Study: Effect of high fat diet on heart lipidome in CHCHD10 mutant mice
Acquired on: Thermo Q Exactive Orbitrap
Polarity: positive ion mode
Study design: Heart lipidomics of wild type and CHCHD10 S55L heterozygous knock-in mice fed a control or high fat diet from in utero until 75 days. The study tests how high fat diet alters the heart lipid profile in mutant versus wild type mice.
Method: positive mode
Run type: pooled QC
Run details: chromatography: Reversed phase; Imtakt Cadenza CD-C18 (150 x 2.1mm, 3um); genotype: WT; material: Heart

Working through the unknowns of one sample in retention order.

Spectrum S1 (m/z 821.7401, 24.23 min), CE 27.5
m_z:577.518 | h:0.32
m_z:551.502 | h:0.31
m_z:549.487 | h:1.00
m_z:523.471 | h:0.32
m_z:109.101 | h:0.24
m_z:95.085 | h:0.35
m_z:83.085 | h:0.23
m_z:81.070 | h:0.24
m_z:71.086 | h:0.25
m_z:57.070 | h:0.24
Tentative composition C51H98NO6+.

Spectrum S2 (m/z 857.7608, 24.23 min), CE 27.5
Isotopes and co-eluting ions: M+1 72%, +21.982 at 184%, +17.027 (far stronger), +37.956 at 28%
m_z:601.518 | h:0.67 | annotation:C39H69O4+
m_z:313.273 | h:0.41 | annotation:C19H37O3+
m_z:123.117 | h:0.42 | annotation:C9H15+
m_z:109.101 | h:0.67 | annotation:C8H13+
m_z:97.101 | h:0.56 | annotation:C7H13+
m_z:95.085 | h:1.00 | annotation:C7H11+
m_z:83.085 | h:0.57 | annotation:C6H11+
m_z:81.070 | h:0.78 | annotation:C6H9+
m_z:71.086 | h:0.46 | annotation:C5H11+
m_z:57.070 | h:0.59 | annotation:C4H9+
C55H101O6+; most likely C55H100O6 as [M+H]+. No structure assigned. Estimated probability 0.81.

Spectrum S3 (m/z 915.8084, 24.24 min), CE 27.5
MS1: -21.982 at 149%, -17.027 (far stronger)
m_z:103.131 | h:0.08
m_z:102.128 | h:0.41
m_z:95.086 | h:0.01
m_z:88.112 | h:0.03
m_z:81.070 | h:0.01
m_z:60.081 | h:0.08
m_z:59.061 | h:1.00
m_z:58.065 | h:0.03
Small ions: 102.128 C6H16N+, 60.081 C3H10N+, 59.061 C2H7N2+. No formula scored well. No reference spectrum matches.

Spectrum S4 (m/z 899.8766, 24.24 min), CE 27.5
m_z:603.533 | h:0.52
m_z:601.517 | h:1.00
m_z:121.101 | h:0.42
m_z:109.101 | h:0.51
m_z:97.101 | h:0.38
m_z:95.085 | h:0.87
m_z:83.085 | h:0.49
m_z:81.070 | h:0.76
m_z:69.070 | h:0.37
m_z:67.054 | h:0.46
Small ions: 121.101 C9H13+, 109.101 C8H13+, 97.101 C7H13+, 95.085 C7H11+, 83.085 C6H11+, 81.070 C6H9+, 69.070 C5H9+, 67.054 C5H7+. No formula scored well. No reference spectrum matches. The spectrum may be mixed.

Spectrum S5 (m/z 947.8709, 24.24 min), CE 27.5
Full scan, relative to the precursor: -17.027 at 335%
m_z:603.532 | h:0.05
m_z:121.101 | h:0.04 | annotation:C9H13+
m_z:109.101 | h:0.05 | annotation:C8H13+
m_z:95.085 | h:0.07 | annotation:C7H11+
m_z:93.070 | h:0.04 | annotation:C7H9+
m_z:89.115 | h:0.22
m_z:88.112 | h:1.00 | annotation:C5H14N+
m_z:83.085 | h:0.04
m_z:81.070 | h:0.06 | annotation:C6H9+
m_z:67.054 | h:0.06 | annotation:C5H7+
Tentative composition C59H115N2O6+. Another ion of the same compound would help confirm this. Estimated probability 0.64.

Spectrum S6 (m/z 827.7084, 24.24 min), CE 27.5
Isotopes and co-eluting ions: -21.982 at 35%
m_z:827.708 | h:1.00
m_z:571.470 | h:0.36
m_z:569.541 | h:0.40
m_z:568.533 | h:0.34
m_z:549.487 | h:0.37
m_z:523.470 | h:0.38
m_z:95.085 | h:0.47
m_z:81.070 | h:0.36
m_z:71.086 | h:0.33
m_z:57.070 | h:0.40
Small ions: 95.085 C7H11+, 81.070 C6H9+, 71.086 C5H11+, 57.070 C4H9+. No formula scored well. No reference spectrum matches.

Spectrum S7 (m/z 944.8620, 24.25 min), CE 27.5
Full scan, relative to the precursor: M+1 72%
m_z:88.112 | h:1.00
Tentative composition C60H114NO6+. A better scan would help confirm this. Estimated probability 0.75.

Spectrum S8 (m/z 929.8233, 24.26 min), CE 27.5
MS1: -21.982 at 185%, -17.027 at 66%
m_z:630.548 | h:0.49
m_z:629.541 | h:0.53
m_z:121.101 | h:0.47 | annotation:C9H13+
m_z:109.101 | h:0.55 | annotation:C8H13+
m_z:95.085 | h:0.99 | annotation:C7H11+
m_z:83.085 | h:0.51 | annotation:C6H11+
m_z:81.070 | h:1.00 | annotation:C6H9+
m_z:74.096 | h:0.56 | annotation:C4H12N+
m_z:69.070 | h:0.45 | annotation:C5H9+
m_z:67.054 | h:0.66 | annotation:C5H7+
Tentative composition C58H109N2O6+. Another ion of the same compound would help confirm this. Estimated probability 0.86.

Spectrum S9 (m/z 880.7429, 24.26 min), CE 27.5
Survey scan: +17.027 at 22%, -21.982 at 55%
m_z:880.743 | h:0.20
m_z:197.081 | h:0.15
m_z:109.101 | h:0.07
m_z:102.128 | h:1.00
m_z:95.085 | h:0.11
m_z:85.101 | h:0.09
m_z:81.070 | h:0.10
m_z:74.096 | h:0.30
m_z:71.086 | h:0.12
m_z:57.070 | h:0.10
Ion formula C55H100NaO6+; adduct and structure open. What was isolated is the M+1 isotope of that ion.

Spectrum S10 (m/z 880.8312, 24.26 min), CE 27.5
m_z:598.488 | h:0.06
m_z:197.081 | h:0.19 | annotation:C10H13O4+
m_z:109.101 | h:0.08 | annotation:C8H13+
m_z:102.128 | h:1.00
m_z:95.085 | h:0.10 | annotation:C7H11+
m_z:85.101 | h:0.08 | annotation:C6H13+
m_z:81.070 | h:0.10 | annotation:C6H9+
m_z:74.096 | h:0.25
m_z:71.086 | h:0.12 | annotation:C5H11+
m_z:57.070 | h:0.10 | annotation:C4H9+
Tentative composition C55H110NO6+. Estimated probability 0.85. The spectrum may be mixed.

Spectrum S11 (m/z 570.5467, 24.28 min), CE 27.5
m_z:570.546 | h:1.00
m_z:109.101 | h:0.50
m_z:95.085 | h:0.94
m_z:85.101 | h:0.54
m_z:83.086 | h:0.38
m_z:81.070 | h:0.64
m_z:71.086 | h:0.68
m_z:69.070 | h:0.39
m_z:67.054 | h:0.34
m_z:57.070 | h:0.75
Small ions: 109.101 C8H13+, 95.085 C7H11+, 85.101 C6H13+, 83.086 C6H11+, 81.070 C6H9+, 71.086 C5H11+, 69.070 C5H9+, 67.054 C5H7+, 57.070 C4H9+. No formula scored well. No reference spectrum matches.

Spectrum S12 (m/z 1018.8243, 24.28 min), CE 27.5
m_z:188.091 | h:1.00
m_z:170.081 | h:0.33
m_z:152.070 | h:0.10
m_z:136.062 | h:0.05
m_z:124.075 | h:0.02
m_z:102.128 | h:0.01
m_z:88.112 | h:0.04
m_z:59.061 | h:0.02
Small ions: 170.081 C8H12NO3+, 152.070 C8H10NO2+, 136.062 C5H6N5+. No formula scored well. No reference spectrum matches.

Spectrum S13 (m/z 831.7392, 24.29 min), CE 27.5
m_z:572.553 | h:0.62 | annotation:C39H72O2+•
m_z:571.550 | h:1.00
m_z:570.546 | h:0.31
m_z:525.478 | h:0.24
m_z:524.474 | h:0.43
m_z:109.101 | h:0.24 | annotation:C8H13+
m_z:95.085 | h:0.39 | annotation:C7H11+
m_z:81.070 | h:0.26 | annotation:C6H9+
m_z:71.086 | h:0.28 | annotation:C5H11+
m_z:57.070 | h:0.28 | annotation:C4H9+
Tentative composition C53H99O6+. Another ion of the same compound would help confirm this. Estimated probability 0.69. The spectrum may be mixed.

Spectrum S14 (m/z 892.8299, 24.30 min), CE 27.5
m_z:88.112 | h:1.00 | annotation:C5H14N+
m_z:60.081 | h:0.02
Tentative composition C56H110NO6+. Estimated probability 0.77.

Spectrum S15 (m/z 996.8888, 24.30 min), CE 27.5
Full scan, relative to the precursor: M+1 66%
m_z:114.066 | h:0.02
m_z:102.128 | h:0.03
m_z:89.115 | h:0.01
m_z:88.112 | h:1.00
Tentative composition C64H118NO6+. Estimated probability 0.82.

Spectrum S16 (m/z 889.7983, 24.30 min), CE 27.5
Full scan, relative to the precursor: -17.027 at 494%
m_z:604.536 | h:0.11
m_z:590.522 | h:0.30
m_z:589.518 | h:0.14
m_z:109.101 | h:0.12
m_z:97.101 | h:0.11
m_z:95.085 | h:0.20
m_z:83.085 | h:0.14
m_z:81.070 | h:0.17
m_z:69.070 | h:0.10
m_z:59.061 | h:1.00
Small ions: 109.101 C8H13+, 97.101 C7H13+, 95.085 C7H11+, 83.085 C6H11+, 81.070 C6H9+, 69.070 C5H9+, 59.061 C2H7N2+. No formula scored well. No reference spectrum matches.

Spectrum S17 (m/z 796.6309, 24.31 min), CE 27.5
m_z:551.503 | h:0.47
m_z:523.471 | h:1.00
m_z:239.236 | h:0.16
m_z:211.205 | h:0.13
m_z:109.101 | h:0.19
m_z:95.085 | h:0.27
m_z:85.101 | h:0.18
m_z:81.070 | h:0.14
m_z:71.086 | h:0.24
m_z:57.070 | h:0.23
Small ions: 109.101 C8H13+, 95.085 C7H11+, 85.101 C6H13+, 81.070 C6H9+, 71.086 C5H11+, 57.070 C4H9+. No formula scored well. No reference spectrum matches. The spectrum may be mixed.

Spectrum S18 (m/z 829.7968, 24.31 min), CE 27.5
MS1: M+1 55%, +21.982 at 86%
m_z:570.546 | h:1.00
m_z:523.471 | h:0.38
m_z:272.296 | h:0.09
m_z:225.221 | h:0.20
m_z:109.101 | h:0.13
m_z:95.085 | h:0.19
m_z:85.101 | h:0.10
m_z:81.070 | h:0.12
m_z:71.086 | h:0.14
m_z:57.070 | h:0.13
Small ions: 109.101 C8H13+, 95.085 C7H11+, 85.101 C6H13+, 81.070 C6H9+, 71.086 C5H11+, 57.070 C4H9+. No formula scored well. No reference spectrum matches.

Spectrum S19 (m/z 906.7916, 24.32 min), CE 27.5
m_z:102.128 | h:1.00
m_z:95.085 | h:0.02
m_z:88.112 | h:0.01
m_z:85.101 | h:0.04
m_z:81.070 | h:0.02
m_z:74.096 | h:0.07
m_z:71.086 | h:0.04 | annotation:C5H11+
m_z:60.081 | h:0.03
m_z:57.070 | h:0.04 | annotation:C4H9+
m_z:57.034 | h:0.02
Tentative composition C59H104NO5+. Estimated probability 0.56. The spectrum may be mixed.

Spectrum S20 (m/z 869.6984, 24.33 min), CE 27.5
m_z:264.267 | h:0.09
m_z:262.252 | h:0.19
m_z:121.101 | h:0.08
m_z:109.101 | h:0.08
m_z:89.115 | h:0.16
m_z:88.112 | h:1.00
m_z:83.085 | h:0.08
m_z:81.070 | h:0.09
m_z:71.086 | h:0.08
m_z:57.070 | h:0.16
Ion formula C53H98KO6+; adduct and structure open. Another ion of the same compound would help confirm this. Much of the strong signal is not assigned to this ion.

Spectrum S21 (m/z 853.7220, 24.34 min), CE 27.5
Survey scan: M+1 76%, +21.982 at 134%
m_z:853.723 | h:1.00 | annotation:C53H98NaO6+ (precursor)
m_z:597.484 | h:0.44 | annotation:C37H66NaO4+
m_z:577.513 | h:0.14
m_z:575.501 | h:0.29
m_z:109.101 | h:0.15 | annotation:C8H13+
m_z:95.085 | h:0.23 | annotation:C7H11+
m_z:83.085 | h:0.16 | annotation:C6H11+
m_z:81.070 | h:0.19 | annotation:C6H9+
m_z:74.096 | h:0.29
m_z:57.070 | h:0.16 | annotation:C4H9+
C53H98NaO6+; most likely C53H98O6 as [M+Na]+. No structure assigned. Estimated probability 0.85.

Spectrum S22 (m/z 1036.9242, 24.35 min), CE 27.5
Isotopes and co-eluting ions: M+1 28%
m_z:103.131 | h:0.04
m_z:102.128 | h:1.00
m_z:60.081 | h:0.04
Tentative composition C67H122NO6+. Estimated probability 0.51.

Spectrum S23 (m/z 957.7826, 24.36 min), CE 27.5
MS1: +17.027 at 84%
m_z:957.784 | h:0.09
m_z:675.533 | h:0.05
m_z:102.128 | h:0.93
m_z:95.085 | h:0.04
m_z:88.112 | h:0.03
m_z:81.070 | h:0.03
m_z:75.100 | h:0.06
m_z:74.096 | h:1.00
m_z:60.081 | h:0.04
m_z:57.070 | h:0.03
Ion formula C61H106NaO6+; adduct and structure open. Another ion of the same compound would help confirm this. Much of the strong signal is not assigned to this ion.

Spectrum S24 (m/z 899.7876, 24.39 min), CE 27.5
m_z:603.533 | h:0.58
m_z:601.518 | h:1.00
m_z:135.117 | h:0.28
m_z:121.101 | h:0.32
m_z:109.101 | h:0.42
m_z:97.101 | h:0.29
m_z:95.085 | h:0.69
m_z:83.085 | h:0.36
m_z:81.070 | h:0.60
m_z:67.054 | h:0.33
Tentative composition C57H104NO6+.

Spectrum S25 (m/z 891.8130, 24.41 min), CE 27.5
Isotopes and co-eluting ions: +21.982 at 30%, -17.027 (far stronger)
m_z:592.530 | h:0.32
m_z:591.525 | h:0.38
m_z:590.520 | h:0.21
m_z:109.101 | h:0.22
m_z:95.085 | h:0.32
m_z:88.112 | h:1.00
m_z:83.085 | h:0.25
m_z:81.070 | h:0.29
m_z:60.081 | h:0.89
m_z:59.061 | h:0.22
Small ions: 109.101 C8H13+, 95.085 C7H11+, 88.112 C5H14N+, 83.085 C6H11+, 81.070 C6H9+, 60.081 C3H10N+, 59.061 C2H7N2+. No formula scored well. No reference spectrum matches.

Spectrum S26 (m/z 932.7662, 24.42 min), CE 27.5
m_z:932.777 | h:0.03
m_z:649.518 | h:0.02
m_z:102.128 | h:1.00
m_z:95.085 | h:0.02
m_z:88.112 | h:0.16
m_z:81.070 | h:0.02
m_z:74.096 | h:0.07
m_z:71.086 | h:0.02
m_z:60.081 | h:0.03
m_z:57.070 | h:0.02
Small ions: 102.128 C6H16N+, 88.112 C5H14N+, 74.096 C4H12N+. No formula scored well. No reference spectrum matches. The spectrum may be mixed.

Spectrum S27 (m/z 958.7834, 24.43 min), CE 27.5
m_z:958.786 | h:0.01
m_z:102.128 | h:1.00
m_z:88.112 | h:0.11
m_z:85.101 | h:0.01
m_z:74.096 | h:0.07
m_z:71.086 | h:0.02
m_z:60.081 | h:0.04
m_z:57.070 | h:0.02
Small ions: 102.128 C6H16N+, 88.112 C5H14N+, 74.096 C4H12N+. No formula scored well. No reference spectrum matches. The spectrum may be mixed.

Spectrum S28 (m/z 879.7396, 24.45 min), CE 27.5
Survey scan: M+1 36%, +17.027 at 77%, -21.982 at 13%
m_z:879.741 | h:0.33 | annotation:C55H100NaO6+ (precursor)
m_z:605.540 | h:0.48
m_z:580.528 | h:0.43
m_z:579.525 | h:1.00
m_z:578.521 | h:0.60
m_z:109.101 | h:0.38 | annotation:C8H13+
m_z:95.085 | h:0.55 | annotation:C7H11+
m_z:83.085 | h:0.35 | annotation:C6H11+
m_z:81.070 | h:0.39 | annotation:C6H9+
m_z:74.096 | h:0.32
Ion formula C55H100NaO6+; adduct and structure open. A better scan would help confirm this. Estimated probability 0.90.

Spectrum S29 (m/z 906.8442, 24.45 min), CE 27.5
m_z:649.518 | h:0.35
m_z:606.544 | h:0.19 | annotation:C38H72NO4+
m_z:605.539 | h:0.16 | annotation:C38H71NO4+•
m_z:102.128 | h:1.00
m_z:95.085 | h:0.25 | annotation:C7H11+
m_z:88.112 | h:0.29
m_z:83.085 | h:0.17 | annotation:C6H11+
m_z:81.070 | h:0.25 | annotation:C6H9+
m_z:74.096 | h:0.16
m_z:67.054 | h:0.17 | annotation:C5H7+
Tentative composition C57H112NO6+. A better scan would help confirm this. Estimated probability 0.82. The spectrum may be mixed.

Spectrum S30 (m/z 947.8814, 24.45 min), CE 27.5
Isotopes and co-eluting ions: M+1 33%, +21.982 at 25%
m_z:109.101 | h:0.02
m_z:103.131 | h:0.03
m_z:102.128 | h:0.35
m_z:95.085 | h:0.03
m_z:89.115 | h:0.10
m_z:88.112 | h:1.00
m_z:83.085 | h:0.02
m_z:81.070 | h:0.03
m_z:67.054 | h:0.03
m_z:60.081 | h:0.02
Tentative composition C60H116NO6+. What was isolated is the M+1 isotope of that ion. Estimated probability 0.79.
